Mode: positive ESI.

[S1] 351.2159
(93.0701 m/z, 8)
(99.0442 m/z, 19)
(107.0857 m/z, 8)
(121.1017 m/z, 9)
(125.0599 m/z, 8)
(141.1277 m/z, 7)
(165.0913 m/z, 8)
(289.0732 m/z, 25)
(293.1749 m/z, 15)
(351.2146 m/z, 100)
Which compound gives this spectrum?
Fragments with one fitting formula: 141.1277 C9H17O+, 125.0599 C7H9O2+, 121.1017 C9H13+, 107.0857 C8H11+, 99.0442 C5H7O2+, 93.0701 C7H9+. Eluted at 223 s.

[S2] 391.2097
(57.0704 m/z, 11) = C4H9+
(71.0859 m/z, 15) = C5H11+
(83.0858 m/z, 4)
(125.0964 m/z, 4)
(139.0369 m/z, 4)
(149.0236 m/z, 100) = C8H5O3+
(150.0270 m/z, 7)
(167.0341 m/z, 11) = C8H7O4+
(373.1986 m/z, 9) = C20H30NaO5+ (loss of H2O)
(391.2093 m/z, 25) = C20H32NaO6+ (precursor)
What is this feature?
Ion formula probably C20H32NaO6+. Eluted at 223 s.

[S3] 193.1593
(93.0700 m/z, 19) = C7H9+
(107.0857 m/z, 22) = C8H11+ (loss of C5H10O)
(107.9601 m/z, 41)
(109.9589 m/z, 23)
(119.0858 m/z, 17) = C9H11+ (loss of C4H10O)
(133.1016 m/z, 36) = C10H13+ (loss of C3H8O)
(135.0444 m/z, 52)
(135.1171 m/z, 100) = C10H15+ (loss of C3H6O)
(175.1484 m/z, 31) = C13H19+ (loss of H2O)
(193.1594 m/z, 16) = C13H21O+ (precursor)
Which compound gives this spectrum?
C13H21O+; most likely C13H20O as [M+H]+. No structure assigned. A better scan would help confirm this. Eluted at 223 s.
Possible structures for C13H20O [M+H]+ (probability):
- Ionone, CC(=O)C=CC1C(C)=CCCC1(C)C: 0.09
- 1-(3-methyl-6-prop-1-en-2-ylcyclohex-2-en-1-yl)propan-2-one, C=C(C)C1CCC(C)=CC1CC(C)=O: 0.05
- pseudoionone, CC(=O)C=CC=C(C)CCC=C(C)C: 0.03
- none of these: 0.83

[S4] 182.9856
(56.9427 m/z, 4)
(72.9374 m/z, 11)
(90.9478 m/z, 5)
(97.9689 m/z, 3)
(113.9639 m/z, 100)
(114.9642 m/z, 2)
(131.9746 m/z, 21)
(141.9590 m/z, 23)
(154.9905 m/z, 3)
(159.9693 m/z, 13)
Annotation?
Reads as inorganic or metal-containing ion. Eluted at 224 s.

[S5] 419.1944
(71.0495 m/z, 4) = C4H7O+
(89.0597 m/z, 2)
(99.0442 m/z, 9) = C5H7O2+
(123.0806 m/z, 2)
(129.0314 m/z, 2)
(147.0658 m/z, 9) = C6H11O4+
(188.0686 m/z, 16) = C9H11NNaO2+
(294.1103 m/z, 42) = C16H17NNaO3+
(295.1138 m/z, 10)
(419.1944 m/z, 100) = C23H28N2NaO4+ (precursor)
Identity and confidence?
Ion formula probably C23H28N2NaO4+. Eluted at 224 s.

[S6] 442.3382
(57.0340 m/z, 8) = C3H5O+
(59.0496 m/z, 100) = C3H7O+
(89.0598 m/z, 7) = C4H9O2+
(107.0857 m/z, 6) = C8H11+
(115.0756 m/z, 7) = C6H11O2+
(117.0912 m/z, 36) = C6H13O2+
(169.1224 m/z, 6) = C10H17O2+
(175.1331 m/z, 13) = C9H19O3+
(272.1283 m/z, 68)
(273.1316 m/z, 15)
What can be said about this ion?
Likely PPG (7), CC(O)COC(C)COC(C)COC(C)COC(C)COC(C)COC(C)CO (C21H44O8, [M+NH4]+). Class: Organooxygen compounds. Eluted at 225 s.
Possible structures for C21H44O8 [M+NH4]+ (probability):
- PPG (7), CC(O)COC(C)COC(C)COC(C)COC(C)COC(C)COC(C)CO: 0.83
- none of these: 0.17

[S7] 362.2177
(81.0701 m/z, 26) = C6H9+
(95.0856 m/z, 23) = C7H11+
(97.0649 m/z, 38) = C6H9O+
(111.0807 m/z, 24) = C7H11O+
(157.0861 m/z, 100) = C8H13O3+
(163.1117 m/z, 31) = C11H15O+
(249.1849 m/z, 33) = C16H25O2+
(275.2010 m/z, 48)
(293.2112 m/z, 96)
(311.2214 m/z, 33)
Identity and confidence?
C17H32NO7+; most likely C17H28O7 as [M+NH4]+. No structure assigned. A better scan would help confirm this. Eluted at 226 s.
Possible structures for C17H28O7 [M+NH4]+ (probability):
- Monic acid A, CC(=CC(=O)O)CC1OCC(CC2OC2C(C)C(C)O)C(O)C1O: 0.25
- none of these: 0.75

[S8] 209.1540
(84.9598 m/z, 14)
(99.0442 m/z, 15) = C5H7O2+
(105.0337 m/z, 54) = C7H5O+
(125.0963 m/z, 13) = C8H13O+ (loss of C5H8O)
(133.1015 m/z, 13) = C10H13+ (loss of C3H8O2)
(149.0599 m/z, 100)
(151.1121 m/z, 16) = C10H15O+ (loss of C3H6O)
(168.0769 m/z, 13)
(191.1547 m/z, 17)
(209.1539 m/z, 34) = C13H21O2+ (precursor)
Best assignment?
The ion is C13H21O2+. Eluted at 227 s.
Possible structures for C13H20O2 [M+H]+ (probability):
- CC(=O)C=CC12OC1(C)CCCC2(C)C: 0.47
- hydroxy-beta-ionone, CC(=O)C=CC1=C(C)CC(O)CC1(C)C: 0.05
- CC1=CC(=O)CC(C)(C)C1C=CC(C)O: 0.04
- none of these: 0.44

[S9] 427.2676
(59.0497 m/z, 54) = C3H7O+
(91.8912 m/z, 8)
(93.0698 m/z, 10) = C7H9+
(95.0493 m/z, 8) = C6H7O+
(99.0442 m/z, 9) = C5H7O2+
(125.0965 m/z, 9) = C8H13O+
(127.0756 m/z, 16) = C7H11O2+
(165.0911 m/z, 10) = C10H13O2+
(180.1020 m/z, 12)
(427.2671 m/z, 100) = C21H40NaO7+ (precursor)
Which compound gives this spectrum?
Tentatively the lipid MG 18:1;O3 (C21H40O7, [M+Na]+). This ion alone may not settle the call. Eluted at 228 s.

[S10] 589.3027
(299.1392 m/z, 52) = C17H19N2O3+
(333.1837 m/z, 34) = C21H23N3O+•
(346.1917 m/z, 58) = C22H24N3O+
(348.2073 m/z, 68) = C22H26N3O+
(392.1973 m/z, 20) = C23H26N3O3+
(406.2122 m/z, 38) = C24H28N3O3+
(421.2364 m/z, 23) = C25H31N3O3+•
(464.2183 m/z, 100) = C26H30N3O5+
(465.2240 m/z, 72)
(466.2323 m/z, 40)
Identity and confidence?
C33H41N4O6+; most likely C33H40N4O6 as [M+H]+. No structure assigned. Class: Tetrapyrroles and derivatives. Eluted at 228 s.
Possible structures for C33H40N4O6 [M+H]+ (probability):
- CC=C1C(=CC2=NC(=Cc3[nH]c(CC4NC(=O)C(CC)=C4C)c(C)c3CCC(=O)O)C(CCC(=O)O)=C2C)NC(=O)C1C (in silico): 0.10
- none of these: 0.90

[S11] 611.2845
(89.0598 m/z, 7)
(180.1022 m/z, 100) = C10H14NO2+
(181.1053 m/z, 12)
(278.1395 m/z, 5) = C15H20NO4+
(303.1709 m/z, 16) = C17H23N2O3+
(304.1747 m/z, 4)
(305.1864 m/z, 4)
(311.1378 m/z, 6) = C16H20N2NaO3+
(370.1898 m/z, 5) = C22H25N3NaO+
(428.1958 m/z, 3)
Best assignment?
C33H40N4NaO6+; most likely C33H40N4O6 as [M+Na]+. No structure assigned. Class: Tetrapyrroles and derivatives. Eluted at 228 s.
Possible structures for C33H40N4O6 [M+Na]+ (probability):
- C=CC1=C(C)C(Cc2[nH]c(Cc3[nH]c(CC4NC(=O)C(C)=C4C=C)c(C)c3CCC(=O)O)c(CCC(=O)O)c2C)NC1=O: 0.23
- none of these: 0.77

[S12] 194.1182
(58.0656 m/z, 15) = C3H8N+
(89.0598 m/z, 29)
(109.9589 m/z, 40)
(113.9638 m/z, 14)
(130.0173 m/z, 10)
(135.0443 m/z, 53) = C8H7O2+ (loss of C3H9N)
(135.1171 m/z, 21) = C10H15+ (loss of CHNO2)
(137.0964 m/z, 10) = C9H13O+ (loss of C2H3NO)
(153.9486 m/z, 11)
(194.1181 m/z, 100) = C11H16NO2+ (precursor)
What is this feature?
Ion formula probably C11H16NO2+. Eluted at 228 s.
Possible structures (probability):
- (4-carboxyphenyl)methyl-trimethylazanium, C[N+](C)(C)Cc1ccc(C(=O)O)cc1 as [M]+: 0.24
- 1,3-Benzodioxolylbutanamine, CCC(N)Cc1ccc2c(c1)OCO2 as [M+H]+: 0.08
- none of these: 0.68

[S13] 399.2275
(83.0858 m/z, 21) = C6H11+
(89.0598 m/z, 17)
(99.0443 m/z, 21) = C5H7O2+
(107.0493 m/z, 32) = C7H7O+
(108.0810 m/z, 13) = C7H10N+
(111.0806 m/z, 15) = C7H11O+
(150.0915 m/z, 21) = C9H12NO+
(168.1021 m/z, 100) = C9H14NO2+
(273.1317 m/z, 17)
(293.1864 m/z, 43) = C16H25N2O3+
Identity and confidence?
C23H31N2O4+; most likely C23H30N2O4 as [M+H]+. No structure assigned. A better scan would help confirm this. Eluted at 229 s.

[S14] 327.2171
(81.0701 m/z, 12) = C6H9+
(95.0857 m/z, 10) = C7H11+
(99.0442 m/z, 15) = C5H7O2+
(121.1014 m/z, 11) = C9H13+
(153.0912 m/z, 10) = C9H13O2+
(197.0812 m/z, 100) = C10H13O4+
(261.1125 m/z, 19)
(264.8731 m/z, 30)
(291.1956 m/z, 12) = C18H27O3+ (loss of 2 H2O)
(293.1387 m/z, 41)
What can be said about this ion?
Ion formula probably C18H31O5+. Eluted at 229 s.
Possible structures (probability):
- delta14-10-PhytoF, CCC(O)C=CC1OC(C(O)CCCCCCCC(=O)O)CC1O as [M+H-H2O]+: 0.05
- Albocycline C, COC1C=CC(C)(O)CCC(=O)OC(C)C(C)(O)CCC=C1C as [M+H]+: 0.04
- ditert-butyl 2-[(1R)-3-oxocycloheptyl]propanedioate, CC(C)(C)OC(=O)C(C(=O)OC(C)(C)C)C1CCCCC(=O)C1 as [M+H]+: 0.04
- none of these: 0.87

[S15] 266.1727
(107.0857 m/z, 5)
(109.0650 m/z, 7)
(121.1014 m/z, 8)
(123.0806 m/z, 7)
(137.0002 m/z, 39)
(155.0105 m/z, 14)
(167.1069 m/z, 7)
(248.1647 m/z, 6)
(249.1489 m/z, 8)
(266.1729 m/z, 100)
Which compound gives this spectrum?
The ion is C13H25NNaO3+. This ion alone may not settle the call. Eluted at 230 s.

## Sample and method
Sample origin: Homo sapiens
MS platform: Q Exactive
Study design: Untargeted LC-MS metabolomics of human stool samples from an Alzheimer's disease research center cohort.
Sample: material: stool
Project: U19 Stanford ADRC Samples
